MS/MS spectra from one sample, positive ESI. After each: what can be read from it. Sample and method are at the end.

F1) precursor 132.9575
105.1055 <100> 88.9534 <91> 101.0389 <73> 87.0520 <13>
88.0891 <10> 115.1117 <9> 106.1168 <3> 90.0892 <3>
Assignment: Likely inorganic or metal-containing ion. A better scan would help confirm this. (p = 0.64). Retention 631 s.

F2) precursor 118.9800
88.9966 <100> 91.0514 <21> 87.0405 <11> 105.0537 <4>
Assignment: Likely inorganic or metal-containing ion. A better scan would help confirm this. (p = 0.78). Retention 631 s.

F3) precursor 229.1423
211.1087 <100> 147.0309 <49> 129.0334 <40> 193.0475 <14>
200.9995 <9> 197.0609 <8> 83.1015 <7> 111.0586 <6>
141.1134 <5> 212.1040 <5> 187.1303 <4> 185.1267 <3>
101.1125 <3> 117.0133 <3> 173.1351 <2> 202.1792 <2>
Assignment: Ion formula probably C12H21O4+. A better scan would help confirm this. Much of the strong signal is not assigned to this ion. Retention 632 s.

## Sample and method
Species: Homo sapiens
MS platform: LTQ Orbitrap Velos (Thermo Scientific)
Material: maternal plasma
Project: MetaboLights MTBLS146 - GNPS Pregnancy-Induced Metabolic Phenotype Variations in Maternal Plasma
